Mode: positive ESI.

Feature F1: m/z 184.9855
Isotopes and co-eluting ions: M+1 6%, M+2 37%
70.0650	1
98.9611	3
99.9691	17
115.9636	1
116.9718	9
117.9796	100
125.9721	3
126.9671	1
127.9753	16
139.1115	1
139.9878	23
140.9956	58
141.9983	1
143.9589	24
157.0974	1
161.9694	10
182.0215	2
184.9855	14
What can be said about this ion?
Likely inorganic or metal-containing ion. (p = 0.80). Eluted at 318 s. CE 30.

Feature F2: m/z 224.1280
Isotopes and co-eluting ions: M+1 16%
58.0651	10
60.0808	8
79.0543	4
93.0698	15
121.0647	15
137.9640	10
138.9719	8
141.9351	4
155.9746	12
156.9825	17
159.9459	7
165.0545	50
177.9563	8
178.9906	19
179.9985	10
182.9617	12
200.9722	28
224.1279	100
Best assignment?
Best ion formula, uncertain: C12H18NO3+. Eluted at 320 s. CE 30.

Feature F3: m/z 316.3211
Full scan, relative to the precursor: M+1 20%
57.0698	1	C4H9+
71.0855	1	C5H11+
85.1009	1	C6H13+
88.0759	2	C4H10NO+
98.9842	1
106.0863	8	C4H12NO2+
109.0280	1
127.0390	1
298.3099	2	C19H40NO+ (H2O lost)
316.3211	100	precursor
Best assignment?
Tentatively 2-[2-hydroxyethyl(pentadecyl)amino]ethanol, CCCCCCCCCCCCCCCN(CCO)CCO or a related isomer (C19H41NO2, [M+H]+). (p = 0.52). Eluted at 318 s. CE 30.
Chance of each structure: 0.52 2-[2-hydroxyethyl(pentadecyl)amino]ethanol, CCCCCCCCCCCCCCCN(CCO)CCO as [M+H]+; 0.04 FA 19:0, CCCCCCCCCCCCCCCCCCC(=O)O as [M+NH4]+; 0.44 not listed

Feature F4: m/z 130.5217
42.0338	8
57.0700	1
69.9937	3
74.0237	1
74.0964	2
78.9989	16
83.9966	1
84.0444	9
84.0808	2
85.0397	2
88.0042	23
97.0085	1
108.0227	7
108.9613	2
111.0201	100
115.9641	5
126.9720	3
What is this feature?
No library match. No confident formula. The spectrum may be mixed. Eluted at 318 s. CE 30.

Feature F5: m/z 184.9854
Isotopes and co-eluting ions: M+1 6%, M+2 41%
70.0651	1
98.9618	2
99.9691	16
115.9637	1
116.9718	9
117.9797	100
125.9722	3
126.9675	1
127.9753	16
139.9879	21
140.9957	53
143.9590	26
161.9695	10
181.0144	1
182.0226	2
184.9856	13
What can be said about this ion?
Likely inorganic or metal-containing ion. (p = 0.80). Eluted at 322 s. CE 30.

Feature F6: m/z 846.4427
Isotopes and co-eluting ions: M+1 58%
89.0593	5
111.0445	2
119.0855	100	C9H11+
129.0543	7	C6H9O3+
133.0863	2
135.0803	38	C9H11O+
147.0654	7	C6H11O4+
184.0739	3
264.2692	6	C18H34N+
281.1390	6	C15H21O5+
282.2793	13	C18H36NO+
283.2811	4
300.2901	5	C18H38NO2+
415.2118	4
647.6242	3
648.6304	5
665.6270	9
666.6370	12
Annotation?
Best ion formula, uncertain: C48H64NO12+. This ion alone may not settle the call. (p = 0.82). Eluted at 321 s. CE 30.

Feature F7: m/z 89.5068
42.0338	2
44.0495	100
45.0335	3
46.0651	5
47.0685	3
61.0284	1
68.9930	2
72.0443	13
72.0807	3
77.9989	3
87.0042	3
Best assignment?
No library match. No confident formula. The spectrum may be mixed. Eluted at 320 s. CE 30.

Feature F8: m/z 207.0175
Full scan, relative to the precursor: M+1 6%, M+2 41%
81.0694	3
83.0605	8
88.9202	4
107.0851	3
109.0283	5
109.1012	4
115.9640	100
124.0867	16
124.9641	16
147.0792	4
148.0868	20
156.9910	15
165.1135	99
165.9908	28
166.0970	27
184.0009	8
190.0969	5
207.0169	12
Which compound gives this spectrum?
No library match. No confident formula. By mass alone: 83.0605 C4H7N2+. Eluted at 321 s. CE 30.

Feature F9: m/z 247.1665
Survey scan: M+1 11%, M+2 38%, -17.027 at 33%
59.0871	1
98.9842	3
124.0869	100	C6H10N3+
148.0870	3
165.1129	4	C8H13N4+ (C4H6N2 lost)
189.1126	1
206.1399	2
220.0966	1
247.1690	2	precursor
Identity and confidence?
Best ion formula, uncertain: C12H19N6+. (p = 0.74). Eluted at 322 s. CE 30.

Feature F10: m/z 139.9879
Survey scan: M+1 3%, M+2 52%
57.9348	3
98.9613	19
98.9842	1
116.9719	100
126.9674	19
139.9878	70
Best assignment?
Likely inorganic or metal-containing ion. (p = 0.80). Eluted at 322 s. CE 30.

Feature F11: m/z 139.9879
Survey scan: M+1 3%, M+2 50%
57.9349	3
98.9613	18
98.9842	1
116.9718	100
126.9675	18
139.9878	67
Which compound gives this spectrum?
Likely inorganic or metal-containing ion. (p = 0.80). Eluted at 318 s. CE 30.

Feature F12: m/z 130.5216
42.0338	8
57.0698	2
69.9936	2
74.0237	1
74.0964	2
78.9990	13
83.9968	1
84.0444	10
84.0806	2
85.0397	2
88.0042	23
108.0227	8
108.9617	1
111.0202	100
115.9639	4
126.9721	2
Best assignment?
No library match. No confident formula. The spectrum may be mixed. Eluted at 323 s. CE 30.

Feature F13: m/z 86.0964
44.0495	7	C2H6N+ (C3H6 lost)
46.0287	2
68.0495	1
69.0336	3
69.0699	10	C5H9+ (NH3 lost)
86.0964	100	precursor
What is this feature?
C5H12N+; most likely C5H11N as [M+H]+. No structure assigned. (p = 0.89). Eluted at 319 s. CE 30.
Chance of each structure for C5H11N [M+H]+: 0.18 Piperidine, C1CCNCC1; 0.03 2-Methylpyrrolidine, CC1CCCN1; 0.79 not listed

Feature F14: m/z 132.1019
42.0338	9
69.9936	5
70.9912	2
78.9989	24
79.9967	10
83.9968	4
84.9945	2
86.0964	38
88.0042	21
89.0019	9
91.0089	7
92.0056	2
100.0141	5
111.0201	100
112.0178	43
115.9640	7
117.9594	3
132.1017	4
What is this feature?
The ion is C6H14NO2+. Much of the strong signal is not assigned to this ion. The spectrum may be mixed. Eluted at 319 s. CE 30.

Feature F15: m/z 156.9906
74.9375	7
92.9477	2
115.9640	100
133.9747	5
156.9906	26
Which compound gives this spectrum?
Likely inorganic or metal-containing ion. (p = 0.80). Eluted at 322 s. CE 30.

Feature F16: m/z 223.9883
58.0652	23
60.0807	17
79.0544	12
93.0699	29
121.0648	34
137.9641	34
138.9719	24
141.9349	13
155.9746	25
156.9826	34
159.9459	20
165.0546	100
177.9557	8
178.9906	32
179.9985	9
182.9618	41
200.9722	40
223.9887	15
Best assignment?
Reads as iron adduct ion (FeC7H8N2O3+). A better scan would help confirm this. (p = 0.89) The spectrum may be mixed. Eluted at 321 s. CE 30.

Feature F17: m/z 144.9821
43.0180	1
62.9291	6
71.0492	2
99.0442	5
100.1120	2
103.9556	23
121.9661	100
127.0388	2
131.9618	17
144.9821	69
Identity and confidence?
Likely inorganic or metal-containing ion. (p = 0.80). Eluted at 322 s. CE 30.

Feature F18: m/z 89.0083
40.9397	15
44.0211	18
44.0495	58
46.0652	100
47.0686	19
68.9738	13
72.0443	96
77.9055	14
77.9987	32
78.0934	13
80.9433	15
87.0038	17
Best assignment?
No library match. No confident formula. The spectrum may be mixed. Eluted at 319 s. CE 30.

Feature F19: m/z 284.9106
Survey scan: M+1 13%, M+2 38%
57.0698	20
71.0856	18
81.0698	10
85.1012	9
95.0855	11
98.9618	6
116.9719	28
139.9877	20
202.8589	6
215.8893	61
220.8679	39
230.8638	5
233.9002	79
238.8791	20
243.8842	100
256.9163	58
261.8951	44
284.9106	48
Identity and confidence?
Likely inorganic or metal-containing ion. (p = 0.80). Eluted at 317 s. CE 30.

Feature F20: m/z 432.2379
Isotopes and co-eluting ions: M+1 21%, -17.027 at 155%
57.0699	5	C4H9+
71.0855	6	C5H11+
83.0857	4
97.1015	5	C7H13+
111.1166	4	C8H15+
119.0854	41	C9H11+
135.0804	20	C9H11O+
163.1122	4
164.0834	31	C10H12O2+•
164.1146	4
165.0905	100	C10H13O2+
166.0943	58
167.0703	3
167.0963	15
205.1229	10	C13H17O2+
206.1256	10
207.1282	4
220.1412	3
Annotation?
C24H34NO6+; most likely C24H30O6 as [M+NH4]+. No structure assigned. (p = 0.72). Eluted at 318 s. CE 30.

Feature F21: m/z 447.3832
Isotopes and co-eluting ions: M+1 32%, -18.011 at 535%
57.0699	76	C4H9+
69.0699	72	C5H9+
71.0855	77	C5H11+
81.0699	12	C6H9+
83.0855	87	C6H11+
85.1012	54	C6H13+
97.1011	86	C7H13+
111.1168	75	C8H15+
125.1326	22	C9H17+
135.0804	14	C9H11O+
165.0909	100	C10H13O2+
169.0859	15	C9H13O3+
177.0908	13	C11H13O2+
181.0859	77	C10H13O3+
191.1064	12	C12H15O2+
205.1220	13	C13H17O2+
429.3725	30	C29H49O2+ (H2O lost)
447.3829	39	precursor
Identity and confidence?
The ion is C29H51O3+. Class: Prenol lipids. A better scan would help confirm this. (p = 0.96). Eluted at 322 s. CE 30.
Chance of each structure for C29H50O3 [M+H]+: 0.30 Tocopherylquinone, CC1=C(C)C(=O)C(CCC(C)(O)CCCC(C)CCCC(C)CCCC(C)C)=C(C)C1=O; 0.15 Cc1c(O)c(C)c2c(c1CO)OC(C)(CCCC(C)CCCC(C)CCCC(C)C)CC2; 0.09 CC1=C(C)C2(O)OC(C)(CCCC(C)CCCC(C)CCCC(C)C)CCC2=C(C)C1=O; 0.06 CC1=C(C)C2=C(CCC(C)(CCCC(C)CCCC(C)CCCC(C)C)O2)C(C)(O)C1=O; 0.05 Cc1c(C)c2c(c(C)c1OO)CCC(C)(CCCC(C)CCCC(C)CCCC(C)C)O2; 0.35 not listed

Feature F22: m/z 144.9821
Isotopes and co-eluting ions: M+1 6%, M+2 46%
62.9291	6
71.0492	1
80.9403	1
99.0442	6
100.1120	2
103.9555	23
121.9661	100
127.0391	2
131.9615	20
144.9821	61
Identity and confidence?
Likely inorganic or metal-containing ion. (p = 0.80). Eluted at 317 s. CE 30.

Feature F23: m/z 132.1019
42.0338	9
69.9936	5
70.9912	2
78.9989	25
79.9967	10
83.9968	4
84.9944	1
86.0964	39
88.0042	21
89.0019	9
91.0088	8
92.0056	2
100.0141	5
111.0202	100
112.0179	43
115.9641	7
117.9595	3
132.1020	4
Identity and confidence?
The ion is C6H14NO2+. Much of the strong signal is not assigned to this ion. The spectrum may be mixed. Eluted at 323 s. CE 30.

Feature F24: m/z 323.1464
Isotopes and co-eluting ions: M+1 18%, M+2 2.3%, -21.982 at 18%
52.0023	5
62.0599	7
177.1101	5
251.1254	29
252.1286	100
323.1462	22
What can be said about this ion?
Best ion formula, uncertain: C15H24NaO6+. A better scan would help confirm this. Much of the strong signal is not assigned to this ion. Eluted at 317 s. CE 30.

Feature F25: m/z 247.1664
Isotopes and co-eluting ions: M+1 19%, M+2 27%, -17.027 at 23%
98.9843	2
120.0844	1
124.0869	100	C6H10N3+
148.0870	4
165.1134	3
189.1144	2
206.1395	3
226.9264	1
247.1672	2	precursor
Identity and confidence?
Best ion formula, uncertain: C12H19N6+. (p = 0.74). Eluted at 317 s. CE 30.

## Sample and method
Organism: Lacticaseibacillus casei
Acquired on: Thermo Orbitrap Exploris 120
Sample: material: bacterial cells; method: positive ion mode, reversed phase; genotype: wild type; dose: 1.5 mM; medium: MRS; treatment: hydrogen peroxide oxidative stress; time: 2 hours
Project: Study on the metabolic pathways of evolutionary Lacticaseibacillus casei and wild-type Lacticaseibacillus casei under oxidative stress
